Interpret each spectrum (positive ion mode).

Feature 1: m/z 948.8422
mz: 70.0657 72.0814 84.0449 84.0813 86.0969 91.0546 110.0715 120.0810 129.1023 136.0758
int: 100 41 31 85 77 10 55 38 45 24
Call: By mass alone: 120.0810 C8H10N+, 110.0715 C5H8N3+, 91.0546 C7H7+, 86.0969 C5H12N+, 84.0813 C5H10N+, 84.0449 C4H6NO+, 72.0814 C4H10N+, 70.0657 C4H8N+. Often a marker: 120.0810 (phenylalanine immonium), 110.0715 (histidine immonium), 86.0969 (leucine or isoleucine immonium); isomers are possible. RT = 6.0 min

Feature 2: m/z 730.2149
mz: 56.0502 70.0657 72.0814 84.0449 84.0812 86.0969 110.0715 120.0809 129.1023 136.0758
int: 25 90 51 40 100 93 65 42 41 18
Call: By mass alone: 120.0809 C8H10N+, 110.0715 C5H8N3+, 86.0969 C5H12N+, 84.0812 C5H10N+, 84.0449 C4H6NO+, 72.0814 C4H10N+, 70.0657 C4H8N+, 56.0502 C3H6N+. Often a marker: 120.0809 (phenylalanine immonium), 110.0715 (histidine immonium), 84.0812 (lysine or pipecolate immonium); isomers are possible. RT = 5.9 min

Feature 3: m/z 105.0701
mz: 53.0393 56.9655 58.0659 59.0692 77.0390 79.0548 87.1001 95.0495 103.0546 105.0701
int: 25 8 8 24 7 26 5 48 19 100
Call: Composition C8H9+; not identified further. RT = 6.7 min

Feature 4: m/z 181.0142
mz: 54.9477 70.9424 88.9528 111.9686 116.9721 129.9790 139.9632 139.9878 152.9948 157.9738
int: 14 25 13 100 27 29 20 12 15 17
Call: Reads as inorganic or metal-containing ion. RT = 6.0 min

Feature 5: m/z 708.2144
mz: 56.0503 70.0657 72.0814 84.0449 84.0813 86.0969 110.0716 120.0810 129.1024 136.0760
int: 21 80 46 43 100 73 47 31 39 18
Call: By mass alone: 136.0760 C8H10NO+, 129.1024 C6H13N2O+, 120.0810 C8H10N+, 110.0716 C5H8N3+, 86.0969 C5H12N+, 84.0813 C5H10N+, 84.0449 C4H6NO+, 72.0814 C4H10N+, 70.0657 C4H8N+, 56.0503 C3H6N+. Often a marker: 136.0760 (tyrosine immonium), 120.0810 (phenylalanine immonium), 110.0716 (histidine immonium); isomers are possible. RT = 6.1 min

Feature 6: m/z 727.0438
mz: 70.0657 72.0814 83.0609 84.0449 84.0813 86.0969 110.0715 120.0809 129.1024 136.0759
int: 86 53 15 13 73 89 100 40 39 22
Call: By mass alone: 136.0759 C8H10NO+, 129.1024 C6H13N2O+, 120.0809 C8H10N+, 110.0715 C5H8N3+, 86.0969 C5H12N+, 84.0813 C5H10N+, 84.0449 C4H6NO+, 83.0609 C4H7N2+, 72.0814 C4H10N+, 70.0657 C4H8N+. Often a marker: 136.0759 (tyrosine immonium), 120.0809 (phenylalanine immonium), 110.0715 (histidine immonium); isomers are possible. RT = 6.1 min

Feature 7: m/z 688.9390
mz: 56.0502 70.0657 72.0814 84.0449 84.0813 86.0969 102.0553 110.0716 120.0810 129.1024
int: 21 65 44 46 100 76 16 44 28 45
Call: By mass alone: 129.1024 C6H13N2O+, 120.0810 C8H10N+, 110.0716 C5H8N3+, 102.0553 C4H8NO2+, 86.0969 C5H12N+, 84.0813 C5H10N+, 84.0449 C4H6NO+, 72.0814 C4H10N+, 70.0657 C4H8N+, 56.0502 C3H6N+. Often a marker: 120.0810 (phenylalanine immonium), 110.0716 (histidine immonium), 86.0969 (leucine or isoleucine immonium); isomers are possible. RT = 6.1 min

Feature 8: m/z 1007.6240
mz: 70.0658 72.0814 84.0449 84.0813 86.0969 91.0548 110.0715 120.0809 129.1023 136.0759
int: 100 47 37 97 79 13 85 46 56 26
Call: By mass alone: 136.0759 C8H10NO+, 129.1023 C6H13N2O+, 120.0809 C8H10N+, 110.0715 C5H8N3+, 91.0548 C7H7+, 86.0969 C5H12N+, 84.0813 C5H10N+, 84.0449 C4H6NO+, 72.0814 C4H10N+, 70.0658 C4H8N+. Often a marker: 136.0759 (tyrosine immonium), 120.0809 (phenylalanine immonium), 110.0715 (histidine immonium); isomers are possible. RT = 5.9 min

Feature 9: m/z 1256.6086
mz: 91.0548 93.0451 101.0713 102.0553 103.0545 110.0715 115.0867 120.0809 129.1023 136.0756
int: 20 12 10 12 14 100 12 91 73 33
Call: By mass alone: 120.0809 C8H10N+, 115.0867 C5H11N2O+, 110.0715 C5H8N3+, 103.0545 C8H7+, 102.0553 C4H8NO2+, 101.0713 C4H9N2O+, 93.0451 C5H5N2+, 91.0548 C7H7+. Often a marker: 120.0809 (phenylalanine immonium), 110.0715 (histidine immonium), 91.0548 (benzyl or tropylium); isomers are possible. RT = 6.0 min

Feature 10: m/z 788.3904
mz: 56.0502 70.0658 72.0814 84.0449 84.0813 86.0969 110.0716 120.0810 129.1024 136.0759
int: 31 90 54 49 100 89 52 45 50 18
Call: By mass alone: 136.0759 C8H10NO+, 129.1024 C6H13N2O+, 120.0810 C8H10N+, 110.0716 C5H8N3+, 86.0969 C5H12N+, 84.0813 C5H10N+, 84.0449 C4H6NO+, 72.0814 C4H10N+, 70.0658 C4H8N+, 56.0502 C3H6N+. Often a marker: 136.0759 (tyrosine immonium), 120.0810 (phenylalanine immonium), 110.0716 (histidine immonium); isomers are possible. RT = 6.0 min

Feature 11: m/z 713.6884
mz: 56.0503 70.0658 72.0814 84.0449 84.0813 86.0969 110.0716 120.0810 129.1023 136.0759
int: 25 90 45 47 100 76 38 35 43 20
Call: By mass alone: 136.0759 C8H10NO+, 129.1023 C6H13N2O+, 120.0810 C8H10N+, 110.0716 C5H8N3+, 86.0969 C5H12N+, 84.0813 C5H10N+, 84.0449 C4H6NO+, 72.0814 C4H10N+, 70.0658 C4H8N+, 56.0503 C3H6N+. Often a marker: 136.0759 (tyrosine immonium), 120.0810 (phenylalanine immonium), 110.0716 (histidine immonium); isomers are possible. Formula candidates: C47H89N2O2+ (score 0.24, explains 88%). RT = 6.0 min

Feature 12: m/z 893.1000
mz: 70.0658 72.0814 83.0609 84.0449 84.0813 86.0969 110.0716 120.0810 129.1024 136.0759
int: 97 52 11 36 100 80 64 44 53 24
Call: By mass alone: 136.0759 C8H10NO+, 129.1024 C6H13N2O+, 120.0810 C8H10N+, 110.0716 C5H8N3+, 86.0969 C5H12N+, 84.0813 C5H10N+, 84.0449 C4H6NO+, 83.0609 C4H7N2+, 72.0814 C4H10N+, 70.0658 C4H8N+. Often a marker: 136.0759 (tyrosine immonium), 120.0810 (phenylalanine immonium), 110.0716 (histidine immonium); isomers are possible. RT = 5.9 min

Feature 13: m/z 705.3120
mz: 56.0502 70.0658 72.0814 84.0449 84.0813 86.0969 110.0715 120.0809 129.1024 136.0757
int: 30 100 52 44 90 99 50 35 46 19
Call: By mass alone: 129.1024 C6H13N2O+, 120.0809 C8H10N+, 110.0715 C5H8N3+, 86.0969 C5H12N+, 84.0813 C5H10N+, 84.0449 C4H6NO+, 72.0814 C4H10N+, 70.0658 C4H8N+, 56.0502 C3H6N+. Often a marker: 120.0809 (phenylalanine immonium), 110.0715 (histidine immonium), 84.0813 (lysine or pipecolate immonium); isomers are possible. Formula candidates: C38H49N4O5S2+ (score 0.35, explains 100%). RT = 5.9 min

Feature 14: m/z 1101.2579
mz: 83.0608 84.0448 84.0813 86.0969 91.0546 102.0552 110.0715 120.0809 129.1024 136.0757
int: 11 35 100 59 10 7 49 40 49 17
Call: By mass alone: 129.1024 C6H13N2O+, 120.0809 C8H10N+, 110.0715 C5H8N3+, 102.0552 C4H8NO2+, 91.0546 C7H7+, 86.0969 C5H12N+, 84.0813 C5H10N+, 84.0448 C4H6NO+, 83.0608 C4H7N2+. Often a marker: 120.0809 (phenylalanine immonium), 110.0715 (histidine immonium), 86.0969 (leucine or isoleucine immonium); isomers are possible. RT = 6.1 min

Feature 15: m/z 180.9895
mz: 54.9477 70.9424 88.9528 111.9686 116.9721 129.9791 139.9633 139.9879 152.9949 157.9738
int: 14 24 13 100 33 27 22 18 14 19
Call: Reads as inorganic or metal-containing ion. RT = 6.0 min

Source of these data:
Acquired on: Q Exactive Plus
Preparation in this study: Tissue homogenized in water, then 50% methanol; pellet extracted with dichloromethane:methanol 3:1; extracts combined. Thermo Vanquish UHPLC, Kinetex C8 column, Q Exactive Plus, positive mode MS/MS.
Run type: pooled QC
Method: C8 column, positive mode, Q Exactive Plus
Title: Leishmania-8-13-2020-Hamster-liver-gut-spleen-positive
